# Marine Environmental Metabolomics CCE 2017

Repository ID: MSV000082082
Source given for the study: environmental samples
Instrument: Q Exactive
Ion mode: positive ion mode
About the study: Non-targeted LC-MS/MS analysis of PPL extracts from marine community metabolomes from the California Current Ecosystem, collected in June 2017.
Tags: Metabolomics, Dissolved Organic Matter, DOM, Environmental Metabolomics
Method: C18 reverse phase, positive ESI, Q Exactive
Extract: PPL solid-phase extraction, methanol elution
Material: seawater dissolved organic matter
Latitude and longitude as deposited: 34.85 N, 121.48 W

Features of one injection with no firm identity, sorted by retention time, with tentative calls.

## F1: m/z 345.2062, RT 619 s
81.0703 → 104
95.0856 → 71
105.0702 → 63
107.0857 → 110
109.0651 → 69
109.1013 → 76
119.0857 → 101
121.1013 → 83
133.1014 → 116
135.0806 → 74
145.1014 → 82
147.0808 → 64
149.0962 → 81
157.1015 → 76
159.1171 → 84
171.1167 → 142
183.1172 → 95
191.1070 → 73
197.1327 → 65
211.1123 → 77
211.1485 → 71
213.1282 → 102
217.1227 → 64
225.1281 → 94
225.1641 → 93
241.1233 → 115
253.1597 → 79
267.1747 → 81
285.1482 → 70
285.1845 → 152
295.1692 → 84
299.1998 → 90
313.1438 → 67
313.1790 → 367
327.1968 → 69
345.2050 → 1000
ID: Fragments with one fitting formula: 159.1171 C12H15+, 149.0962 C10H13O+, 135.0806 C9H11O+, 121.1013 C9H13+, 119.0857 C9H11+, 109.1013 C8H13+, 107.0857 C8H11+, 81.0703 C6H9+.

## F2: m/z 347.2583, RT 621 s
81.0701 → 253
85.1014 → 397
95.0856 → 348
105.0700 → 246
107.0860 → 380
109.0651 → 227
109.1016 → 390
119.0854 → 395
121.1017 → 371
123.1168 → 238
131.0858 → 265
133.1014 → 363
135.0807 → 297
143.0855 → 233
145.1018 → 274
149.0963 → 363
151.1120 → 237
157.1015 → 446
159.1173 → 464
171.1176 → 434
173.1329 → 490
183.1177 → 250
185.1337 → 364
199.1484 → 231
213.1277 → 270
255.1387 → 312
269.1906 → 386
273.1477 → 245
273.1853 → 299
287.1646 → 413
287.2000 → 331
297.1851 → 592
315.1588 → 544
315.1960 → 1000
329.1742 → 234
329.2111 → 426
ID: Fragments with one fitting formula: 173.1329 C13H17+, 159.1173 C12H15+, 149.0963 C10H13O+, 121.1017 C9H13+, 119.0854 C9H11+, 109.1016 C8H13+, 107.0860 C8H11+, 85.1014 C6H13+.

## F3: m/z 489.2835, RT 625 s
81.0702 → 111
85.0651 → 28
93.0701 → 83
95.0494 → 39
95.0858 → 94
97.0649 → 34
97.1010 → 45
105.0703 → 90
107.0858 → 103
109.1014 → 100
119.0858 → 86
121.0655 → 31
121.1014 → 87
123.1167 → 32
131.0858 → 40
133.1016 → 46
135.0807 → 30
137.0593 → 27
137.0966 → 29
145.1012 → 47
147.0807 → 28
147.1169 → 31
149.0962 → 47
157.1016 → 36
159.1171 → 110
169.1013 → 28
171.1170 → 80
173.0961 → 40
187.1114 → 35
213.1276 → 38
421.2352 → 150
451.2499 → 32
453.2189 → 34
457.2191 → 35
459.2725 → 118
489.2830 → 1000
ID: Fragments with one fitting formula: 159.1171 C12H15+, 121.1014 C9H13+, 119.0858 C9H11+, 109.1014 C8H13+, 107.0858 C8H11+, 105.0703 C8H9+, 95.0858 C7H11+, 81.0702 C6H9+.

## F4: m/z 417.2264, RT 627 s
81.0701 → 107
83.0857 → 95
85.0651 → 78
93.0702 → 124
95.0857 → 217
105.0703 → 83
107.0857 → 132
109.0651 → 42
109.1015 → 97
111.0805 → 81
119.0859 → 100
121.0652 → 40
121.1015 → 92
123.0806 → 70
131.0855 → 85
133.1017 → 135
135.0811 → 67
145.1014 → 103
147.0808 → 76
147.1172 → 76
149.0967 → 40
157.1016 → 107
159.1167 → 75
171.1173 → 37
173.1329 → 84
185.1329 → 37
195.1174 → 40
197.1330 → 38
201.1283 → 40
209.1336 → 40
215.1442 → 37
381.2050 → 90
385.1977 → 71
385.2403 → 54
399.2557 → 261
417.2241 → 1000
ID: Fragments with one fitting formula: 121.1015 C9H13+, 119.0859 C9H11+, 109.1015 C8H13+, 107.0857 C8H11+, 95.0857 C7H11+, 93.0702 C7H9+, 83.0857 C6H11+, 81.0701 C6H9+.

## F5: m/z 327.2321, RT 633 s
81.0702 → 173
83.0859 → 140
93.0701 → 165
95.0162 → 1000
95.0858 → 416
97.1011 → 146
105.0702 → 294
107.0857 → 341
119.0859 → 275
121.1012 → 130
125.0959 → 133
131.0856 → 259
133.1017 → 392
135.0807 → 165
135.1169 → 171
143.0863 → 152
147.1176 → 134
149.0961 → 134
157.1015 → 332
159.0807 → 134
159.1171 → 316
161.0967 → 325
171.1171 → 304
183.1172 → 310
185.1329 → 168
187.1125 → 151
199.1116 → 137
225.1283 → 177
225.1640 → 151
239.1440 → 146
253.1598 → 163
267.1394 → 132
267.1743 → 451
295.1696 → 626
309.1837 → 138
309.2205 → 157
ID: Fragments with one fitting formula: 159.1171 C12H15+, 135.1169 C10H15+, 131.0856 C10H11+, 119.0859 C9H11+, 107.0857 C8H11+, 105.0702 C8H9+, 95.0858 C7H11+, 81.0702 C6H9+.

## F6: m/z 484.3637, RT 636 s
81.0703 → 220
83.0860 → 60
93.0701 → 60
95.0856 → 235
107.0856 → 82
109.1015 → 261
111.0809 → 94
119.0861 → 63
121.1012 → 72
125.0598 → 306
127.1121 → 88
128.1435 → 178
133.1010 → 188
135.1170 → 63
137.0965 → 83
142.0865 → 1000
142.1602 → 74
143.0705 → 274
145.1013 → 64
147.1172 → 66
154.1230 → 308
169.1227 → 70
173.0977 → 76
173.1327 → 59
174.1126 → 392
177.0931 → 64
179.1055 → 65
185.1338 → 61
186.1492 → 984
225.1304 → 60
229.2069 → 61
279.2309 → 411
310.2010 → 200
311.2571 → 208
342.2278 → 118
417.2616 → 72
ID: Fragments with one fitting formula: 174.1126 C8H16NO3+, 154.1230 C9H16NO+, 143.0705 C7H11O3+, 142.0865 C7H12NO2+, 125.0598 C7H9O2+, 109.1015 C8H13+, 95.0856 C7H11+, 81.0703 C6H9+.

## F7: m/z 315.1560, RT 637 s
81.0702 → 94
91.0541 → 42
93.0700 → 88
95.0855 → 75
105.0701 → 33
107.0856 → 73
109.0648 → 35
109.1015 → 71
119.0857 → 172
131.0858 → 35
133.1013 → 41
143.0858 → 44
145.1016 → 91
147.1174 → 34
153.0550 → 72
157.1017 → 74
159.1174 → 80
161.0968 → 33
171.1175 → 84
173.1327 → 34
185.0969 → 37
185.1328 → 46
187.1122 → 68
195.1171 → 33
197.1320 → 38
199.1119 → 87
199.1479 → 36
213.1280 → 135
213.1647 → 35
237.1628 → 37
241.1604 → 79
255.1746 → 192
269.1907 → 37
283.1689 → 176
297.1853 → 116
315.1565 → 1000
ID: Fragments with one fitting formula: 159.1174 C12H15+, 153.0550 C8H9O3+, 119.0857 C9H11+, 109.1015 C8H13+, 107.0856 C8H11+, 95.0855 C7H11+, 93.0700 C7H9+, 81.0702 C6H9+.

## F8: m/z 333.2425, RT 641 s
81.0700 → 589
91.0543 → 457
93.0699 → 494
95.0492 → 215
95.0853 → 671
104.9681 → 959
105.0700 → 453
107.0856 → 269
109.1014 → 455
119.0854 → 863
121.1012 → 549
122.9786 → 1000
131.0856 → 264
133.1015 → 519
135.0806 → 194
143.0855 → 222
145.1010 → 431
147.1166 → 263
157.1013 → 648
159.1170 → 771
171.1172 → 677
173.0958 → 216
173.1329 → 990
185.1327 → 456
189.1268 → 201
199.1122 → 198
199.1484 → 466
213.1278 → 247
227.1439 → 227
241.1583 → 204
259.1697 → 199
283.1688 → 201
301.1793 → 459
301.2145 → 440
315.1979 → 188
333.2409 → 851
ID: Fragments with one fitting formula: 173.1329 C13H17+, 159.1170 C12H15+, 121.1012 C9H13+, 119.0854 C9H11+, 95.0853 C7H11+, 93.0699 C7H9+, 91.0543 C7H7+, 81.0700 C6H9+.

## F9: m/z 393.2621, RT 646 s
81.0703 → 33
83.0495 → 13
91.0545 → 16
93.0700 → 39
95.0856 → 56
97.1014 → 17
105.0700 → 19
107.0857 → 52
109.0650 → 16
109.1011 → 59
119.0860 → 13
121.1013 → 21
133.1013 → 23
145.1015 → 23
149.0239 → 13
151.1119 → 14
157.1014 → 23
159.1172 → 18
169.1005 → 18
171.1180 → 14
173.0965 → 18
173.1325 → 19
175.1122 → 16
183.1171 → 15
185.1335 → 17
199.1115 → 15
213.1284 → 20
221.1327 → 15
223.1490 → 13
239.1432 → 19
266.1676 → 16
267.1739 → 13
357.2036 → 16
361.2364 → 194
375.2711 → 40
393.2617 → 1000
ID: Fragments with one fitting formula: 173.1325 C13H17+, 121.1013 C9H13+, 109.1011 C8H13+, 107.0857 C8H11+, 105.0700 C8H9+, 95.0856 C7H11+, 93.0700 C7H9+, 81.0703 C6H9+.

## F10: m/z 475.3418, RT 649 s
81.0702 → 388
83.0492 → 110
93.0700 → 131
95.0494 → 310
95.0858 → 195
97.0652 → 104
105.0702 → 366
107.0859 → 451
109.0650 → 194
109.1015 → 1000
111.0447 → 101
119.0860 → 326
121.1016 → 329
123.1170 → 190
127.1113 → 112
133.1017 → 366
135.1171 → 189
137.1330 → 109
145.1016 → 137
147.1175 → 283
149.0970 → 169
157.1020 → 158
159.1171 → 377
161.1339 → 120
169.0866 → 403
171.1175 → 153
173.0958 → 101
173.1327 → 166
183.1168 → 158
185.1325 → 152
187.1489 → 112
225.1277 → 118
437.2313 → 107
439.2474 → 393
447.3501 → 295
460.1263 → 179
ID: Fragments with one fitting formula: 169.0866 C9H13O3+, 159.1171 C12H15+, 121.1016 C9H13+, 119.0860 C9H11+, 109.1015 C8H13+, 107.0859 C8H11+, 105.0702 C8H9+, 81.0702 C6H9+.

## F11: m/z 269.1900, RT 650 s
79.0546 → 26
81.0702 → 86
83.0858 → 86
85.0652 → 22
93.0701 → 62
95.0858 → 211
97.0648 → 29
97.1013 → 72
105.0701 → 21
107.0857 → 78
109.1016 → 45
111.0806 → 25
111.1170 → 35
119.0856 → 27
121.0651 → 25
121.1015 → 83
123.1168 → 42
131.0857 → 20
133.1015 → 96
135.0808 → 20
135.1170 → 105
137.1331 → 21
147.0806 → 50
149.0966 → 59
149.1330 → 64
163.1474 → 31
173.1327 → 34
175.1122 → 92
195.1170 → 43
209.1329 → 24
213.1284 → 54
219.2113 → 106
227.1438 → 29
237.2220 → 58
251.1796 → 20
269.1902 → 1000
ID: Fragments with one fitting formula: 149.1330 C11H17+, 135.1170 C10H15+, 121.1015 C9H13+, 107.0857 C8H11+, 97.1013 C7H13+, 95.0858 C7H11+, 83.0858 C6H11+, 81.0702 C6H9+.

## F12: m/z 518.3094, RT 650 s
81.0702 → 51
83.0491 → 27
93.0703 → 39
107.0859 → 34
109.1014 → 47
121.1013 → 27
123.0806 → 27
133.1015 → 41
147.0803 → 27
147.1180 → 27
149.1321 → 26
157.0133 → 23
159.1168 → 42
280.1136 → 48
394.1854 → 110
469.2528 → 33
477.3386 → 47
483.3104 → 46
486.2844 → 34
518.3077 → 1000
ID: Fragments with one fitting formula: 159.1168 C12H15+, 123.0806 C8H11O+, 121.1013 C9H13+, 109.1014 C8H13+, 107.0859 C8H11+, 93.0703 C7H9+, 83.0491 C5H7O+, 81.0702 C6H9+.

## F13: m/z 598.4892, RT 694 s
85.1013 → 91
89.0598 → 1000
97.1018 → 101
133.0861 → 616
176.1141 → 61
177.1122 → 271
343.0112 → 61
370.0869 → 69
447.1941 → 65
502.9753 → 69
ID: Fragments with one fitting formula: 97.1018 C7H13+, 89.0598 C4H9O2+, 85.1013 C6H13+.
